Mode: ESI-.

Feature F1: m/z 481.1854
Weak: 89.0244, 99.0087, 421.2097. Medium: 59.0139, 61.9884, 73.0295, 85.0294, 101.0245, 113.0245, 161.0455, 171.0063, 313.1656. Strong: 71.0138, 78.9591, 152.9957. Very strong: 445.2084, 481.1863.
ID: Neutral losses: HCl to 445.2084. Low-mass fragments fit 113.0245 C5H5O3-, 101.0245 C4H5O3-, 85.0294 C4H5O2-, 73.0295 C3H5O2-, 71.0138 C3H3O2-, 59.0139 C2H3O2-. Formula: undetermined. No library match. CE 27.5.

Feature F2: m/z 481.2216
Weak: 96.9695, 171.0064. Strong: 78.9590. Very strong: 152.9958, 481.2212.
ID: Tentative formulas, best first: C21H38O10P- (100% of fragment height). If right, neutral C21H39O10P, [M-H]-. If C21H38O10P-: assigned ions: 152.9958 C3H6O5P-, 96.9695 H2O4P-, 78.9590 O3P-. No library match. CE 27.5.

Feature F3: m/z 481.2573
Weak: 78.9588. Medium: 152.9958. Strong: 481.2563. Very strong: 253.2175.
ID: Probably LPG 16:1, C22H43O9P, as [M-H]-. Confidence 0.87. CE 27.5.
Peak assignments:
- 152.9958: C3H6O5P-
- 253.2175: C16H29O2-
- 481.2563: C22H42O9P- precursor

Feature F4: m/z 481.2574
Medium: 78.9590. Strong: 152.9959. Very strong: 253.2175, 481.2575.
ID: Probably LPG 16:1, C22H43O9P, as [M-H]-. Confidence 0.87. CE 27.5.
Peak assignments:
- 78.9590: O3P-
- 152.9959: C3H6O5P-
- 253.2175: C16H29O2-
- 481.2575: C22H42O9P- precursor

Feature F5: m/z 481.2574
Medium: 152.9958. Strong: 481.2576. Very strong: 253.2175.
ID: Probably LPG 16:1, C22H43O9P, as [M-H]-. Confidence 0.87. CE 27.5.
Peak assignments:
- 152.9958: C3H6O5P-
- 253.2175: C16H29O2-
- 481.2576: C22H42O9P- precursor

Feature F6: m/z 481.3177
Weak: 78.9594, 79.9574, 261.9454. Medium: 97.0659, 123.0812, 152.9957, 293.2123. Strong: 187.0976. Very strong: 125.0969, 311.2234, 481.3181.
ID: Tentative formulas, best first: C27H45O7- (78% of fragment height). If right, neutral C27H46O7, [M-H]-. If C27H45O7-: fragments: 311.2234 C18H31O4-, 293.2123 C18H29O3-, 187.0976 C9H15O4-, 125.0969 C8H13O-, 123.0812 C8H11O-, 97.0659 C6H9O-. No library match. CE 27.5.

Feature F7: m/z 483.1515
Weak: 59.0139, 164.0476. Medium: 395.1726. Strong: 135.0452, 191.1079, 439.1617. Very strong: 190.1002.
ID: Neutral losses: CO2 to 439.1617. Tentative formulas, best first: C22H27O12- (100% of fragment height); C23H31O7S2- (100% of fragment height). If right, neutral C22H28O12, [M-H]-. If C22H27O12-: fragment formulas: 439.1617 C21H27O10-, 395.1726 C20H27O8-, 191.1079 C12H15O2-, 135.0452 C8H7O2-, 59.0139 C2H3O2-. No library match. CE 27.5.

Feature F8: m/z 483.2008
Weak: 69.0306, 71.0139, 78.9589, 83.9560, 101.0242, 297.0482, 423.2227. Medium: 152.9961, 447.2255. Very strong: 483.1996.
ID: Neutral losses: HCl to 447.2255. Low-mass fragments fit 101.0242 C4H5O3-, 71.0139 C3H3O2-. Formula: undetermined. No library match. CE 27.5.

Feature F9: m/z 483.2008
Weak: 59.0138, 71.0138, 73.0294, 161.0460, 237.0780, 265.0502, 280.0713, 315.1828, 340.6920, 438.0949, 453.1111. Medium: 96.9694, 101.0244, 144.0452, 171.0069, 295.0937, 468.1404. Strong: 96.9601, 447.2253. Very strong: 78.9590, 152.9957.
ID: Neutral losses: HCl to 447.2253. Low-mass fragments fit 101.0244 C4H5O3-. Formula: undetermined. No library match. CE 27.5.

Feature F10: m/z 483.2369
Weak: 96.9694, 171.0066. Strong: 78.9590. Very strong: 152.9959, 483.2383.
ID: Tentatively the lipid LPA 18:1;O3 (C21H41O10P, [M-H]-). Confidence 0.72. CE 27.5.
Peak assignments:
- 78.9590: O3P-
- 96.9694: H2O4P-
- 152.9959: C3H6O5P-
- 483.2383: C21H40O10P- precursor

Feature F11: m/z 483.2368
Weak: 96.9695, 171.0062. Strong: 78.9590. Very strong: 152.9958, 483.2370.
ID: Tentatively the lipid LPA 18:1;O3 (C21H41O10P, [M-H]-). Confidence 0.71. CE 27.5.
Peak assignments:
- 78.9590: O3P-
- 96.9695: H2O4P-
- 152.9958: C3H6O5P-
- 483.2370: C21H40O10P- precursor

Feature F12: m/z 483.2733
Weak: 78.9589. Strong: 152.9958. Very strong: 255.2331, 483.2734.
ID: Tentatively the lipid LPG 16:0 (C22H45O9P, [M-H]-). Confidence 0.65. CE 27.5.
Peak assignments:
- 78.9589: O3P-
- 152.9958: C3H6O5P-
- 255.2331: C16H31O2-
- 483.2734: C22H44O9P- precursor

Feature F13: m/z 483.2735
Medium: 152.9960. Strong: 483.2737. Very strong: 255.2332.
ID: Tentatively the lipid LPG 16:0 (C22H45O9P, [M-H]-). Confidence 0.52. CE 27.5.
Peak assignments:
- 152.9960: C3H6O5P-
- 255.2332: C16H31O2-
- 483.2737: C22H44O9P- precursor

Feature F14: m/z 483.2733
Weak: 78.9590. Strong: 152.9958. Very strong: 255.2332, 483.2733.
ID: Tentatively the lipid LPG 16:0 (C22H45O9P, [M-H]-). Confidence 0.65. CE 27.5.
Peak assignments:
- 78.9590: O3P-
- 152.9958: C3H6O5P-
- 255.2332: C16H31O2-
- 483.2733: C22H44O9P- precursor

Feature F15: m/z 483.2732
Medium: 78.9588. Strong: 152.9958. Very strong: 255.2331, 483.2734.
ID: Tentatively the lipid LPG 16:0 (C22H45O9P, [M-H]-). Confidence 0.65. CE 27.5.
Peak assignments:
- 78.9588: O3P-
- 152.9958: C3H6O5P-
- 255.2331: C16H31O2-
- 483.2734: C22H44O9P- precursor

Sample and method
Species named by the depositors: Coptis chinensis
MS platform: Q Exactive
Data set: Reference metabolome of Coptis chinensis, several tissues, redundant spectra removed
